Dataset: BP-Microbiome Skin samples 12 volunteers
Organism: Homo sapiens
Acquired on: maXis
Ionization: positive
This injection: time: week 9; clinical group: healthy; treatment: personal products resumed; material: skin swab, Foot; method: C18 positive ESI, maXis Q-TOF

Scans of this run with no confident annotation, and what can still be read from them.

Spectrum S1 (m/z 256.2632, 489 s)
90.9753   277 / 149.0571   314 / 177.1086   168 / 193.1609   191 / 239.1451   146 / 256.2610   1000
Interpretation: Tentative composition C16H34NO+. This scan alone may not settle the call.

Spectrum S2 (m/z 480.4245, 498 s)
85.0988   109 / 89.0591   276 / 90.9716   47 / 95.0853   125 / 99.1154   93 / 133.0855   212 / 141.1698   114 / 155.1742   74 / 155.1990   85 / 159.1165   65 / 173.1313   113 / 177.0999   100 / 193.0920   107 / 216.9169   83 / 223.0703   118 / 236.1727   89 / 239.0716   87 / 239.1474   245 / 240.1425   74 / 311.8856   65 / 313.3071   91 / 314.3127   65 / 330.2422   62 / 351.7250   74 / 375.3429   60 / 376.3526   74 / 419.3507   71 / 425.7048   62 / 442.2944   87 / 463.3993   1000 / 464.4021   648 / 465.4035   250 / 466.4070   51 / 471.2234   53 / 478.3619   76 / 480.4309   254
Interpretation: Precursor loses NH3 to 463.3993. C26H58NO6+; most likely C26H54O6 as [M+NH4]+. No structure assigned. Likely class: Organooxygen compounds. This scan alone may not settle the call. Estimated probability 0.91.
Candidates for C26H54O6 [M+NH4]+, with the chance of each: 2-[2-[2-[2-(2-hexadecoxyethoxy)ethoxy]ethoxy]ethoxy]ethanol, CCCCCCCCCCCCCCCCOCCOCCOCCOCCOCCO 0.42; something else 0.58

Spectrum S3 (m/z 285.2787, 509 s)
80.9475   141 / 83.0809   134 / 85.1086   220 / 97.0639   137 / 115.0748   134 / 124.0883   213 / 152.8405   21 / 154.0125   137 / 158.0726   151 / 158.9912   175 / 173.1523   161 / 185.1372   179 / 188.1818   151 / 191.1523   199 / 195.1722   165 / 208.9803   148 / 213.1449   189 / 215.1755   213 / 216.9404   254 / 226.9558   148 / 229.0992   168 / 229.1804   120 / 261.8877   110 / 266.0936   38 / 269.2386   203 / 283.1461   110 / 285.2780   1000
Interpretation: Tentative composition C18H37O2+. This scan alone may not settle the call.

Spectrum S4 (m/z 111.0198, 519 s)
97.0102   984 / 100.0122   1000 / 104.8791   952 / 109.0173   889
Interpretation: Tentative composition C2H8O3P+. This scan alone may not settle the call. Some main peaks are unassigned, so the spectrum may be mixed.

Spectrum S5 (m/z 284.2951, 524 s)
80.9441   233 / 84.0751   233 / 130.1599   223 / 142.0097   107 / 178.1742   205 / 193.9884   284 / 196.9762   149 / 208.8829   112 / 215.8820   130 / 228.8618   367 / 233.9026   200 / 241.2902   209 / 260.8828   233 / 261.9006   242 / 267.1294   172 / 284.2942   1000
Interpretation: Precursor loses HNCO to 241.2902. Tentative composition C18H38NO+. Some main peaks are unassigned, so the spectrum may be mixed.

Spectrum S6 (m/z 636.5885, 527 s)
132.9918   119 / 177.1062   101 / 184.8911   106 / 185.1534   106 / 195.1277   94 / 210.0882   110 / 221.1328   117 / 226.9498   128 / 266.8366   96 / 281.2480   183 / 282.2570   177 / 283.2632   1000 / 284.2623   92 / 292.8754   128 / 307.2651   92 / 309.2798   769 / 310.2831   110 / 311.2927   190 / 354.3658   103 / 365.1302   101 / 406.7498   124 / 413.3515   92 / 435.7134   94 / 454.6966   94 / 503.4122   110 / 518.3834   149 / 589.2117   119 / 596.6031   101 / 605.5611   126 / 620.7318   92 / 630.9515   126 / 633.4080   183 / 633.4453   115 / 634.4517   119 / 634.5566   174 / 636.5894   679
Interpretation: Formula candidates: C40H78NO4+ (45% of fragment height). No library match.

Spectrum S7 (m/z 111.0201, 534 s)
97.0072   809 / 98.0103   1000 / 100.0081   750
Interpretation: Tentative composition C2H8O3P+. This scan alone may not settle the call. Some main peaks are unassigned, so the spectrum may be mixed.

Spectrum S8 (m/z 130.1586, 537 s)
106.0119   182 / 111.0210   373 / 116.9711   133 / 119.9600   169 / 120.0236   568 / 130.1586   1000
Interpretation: The ion is C8H20N+. This scan alone may not settle the call. Some main peaks are unassigned, so the spectrum may be mixed.

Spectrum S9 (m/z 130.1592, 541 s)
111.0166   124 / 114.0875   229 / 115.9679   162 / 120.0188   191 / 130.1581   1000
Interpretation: Tentative composition C8H20N+.

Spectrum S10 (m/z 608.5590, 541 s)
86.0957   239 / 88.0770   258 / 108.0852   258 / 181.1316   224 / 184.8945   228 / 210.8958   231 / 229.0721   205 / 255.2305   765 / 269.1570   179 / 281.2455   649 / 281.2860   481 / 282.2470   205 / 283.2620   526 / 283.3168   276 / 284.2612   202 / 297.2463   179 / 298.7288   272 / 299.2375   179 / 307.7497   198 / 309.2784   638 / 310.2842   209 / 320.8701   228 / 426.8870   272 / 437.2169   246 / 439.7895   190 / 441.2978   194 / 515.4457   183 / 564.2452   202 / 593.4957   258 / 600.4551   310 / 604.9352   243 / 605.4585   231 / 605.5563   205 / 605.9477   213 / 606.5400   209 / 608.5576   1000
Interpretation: By mass alone: 88.0770 C4H10NO+, 86.0957 C5H12N+. Formula candidates: C38H74NO4+ (43% of fragment height). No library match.

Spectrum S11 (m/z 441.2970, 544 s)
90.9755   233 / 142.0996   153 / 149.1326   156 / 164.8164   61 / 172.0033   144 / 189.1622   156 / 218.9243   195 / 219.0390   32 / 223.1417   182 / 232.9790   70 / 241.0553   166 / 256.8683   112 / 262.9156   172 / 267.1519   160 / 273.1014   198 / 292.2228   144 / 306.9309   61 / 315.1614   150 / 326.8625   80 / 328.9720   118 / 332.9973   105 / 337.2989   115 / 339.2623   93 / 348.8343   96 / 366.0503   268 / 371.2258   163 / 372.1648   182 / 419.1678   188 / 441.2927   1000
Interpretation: Tentative composition C26H42NaO4+. Another ion of the same compound would help confirm this. Some main peaks are unassigned, so the spectrum may be mixed.

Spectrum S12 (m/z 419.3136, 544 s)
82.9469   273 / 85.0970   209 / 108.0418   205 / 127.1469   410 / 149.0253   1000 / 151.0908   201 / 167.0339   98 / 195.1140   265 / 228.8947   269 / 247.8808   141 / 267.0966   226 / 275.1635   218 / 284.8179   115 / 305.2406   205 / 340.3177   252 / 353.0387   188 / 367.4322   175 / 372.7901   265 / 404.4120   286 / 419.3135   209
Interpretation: Tentative composition C26H43O4+. Some main peaks are unassigned, so the spectrum may be mixed.

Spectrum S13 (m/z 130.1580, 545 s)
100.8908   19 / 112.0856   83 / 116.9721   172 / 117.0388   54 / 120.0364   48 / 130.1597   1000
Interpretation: Tentative composition C8H20N+. This scan alone may not settle the call.

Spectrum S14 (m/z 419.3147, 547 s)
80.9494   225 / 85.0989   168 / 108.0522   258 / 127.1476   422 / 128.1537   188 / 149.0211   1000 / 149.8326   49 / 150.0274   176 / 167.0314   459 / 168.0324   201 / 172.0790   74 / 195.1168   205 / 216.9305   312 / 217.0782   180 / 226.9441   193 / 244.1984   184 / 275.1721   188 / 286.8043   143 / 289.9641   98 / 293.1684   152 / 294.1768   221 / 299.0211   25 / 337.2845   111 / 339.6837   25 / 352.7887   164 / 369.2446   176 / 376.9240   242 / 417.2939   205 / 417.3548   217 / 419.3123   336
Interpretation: Tentative composition C26H43O4+. This scan alone may not settle the call. Some main peaks are unassigned, so the spectrum may be mixed.

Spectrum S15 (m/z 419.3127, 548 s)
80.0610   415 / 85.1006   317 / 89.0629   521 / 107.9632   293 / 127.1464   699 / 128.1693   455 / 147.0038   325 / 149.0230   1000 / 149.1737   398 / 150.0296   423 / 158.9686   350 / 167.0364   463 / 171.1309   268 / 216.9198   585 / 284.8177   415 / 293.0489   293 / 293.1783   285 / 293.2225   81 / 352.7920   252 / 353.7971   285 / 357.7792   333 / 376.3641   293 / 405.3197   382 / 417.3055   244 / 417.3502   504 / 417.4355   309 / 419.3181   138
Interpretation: Tentative composition C26H43O4+. This scan alone may not settle the call. Some main peaks are unassigned, so the spectrum may be mixed.

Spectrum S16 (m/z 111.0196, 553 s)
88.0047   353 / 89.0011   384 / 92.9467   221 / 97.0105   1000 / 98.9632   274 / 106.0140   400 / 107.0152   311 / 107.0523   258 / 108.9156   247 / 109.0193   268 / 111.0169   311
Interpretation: Tentative composition C2H8O3P+. This scan alone may not settle the call. Some main peaks are unassigned, so the spectrum may be mixed.
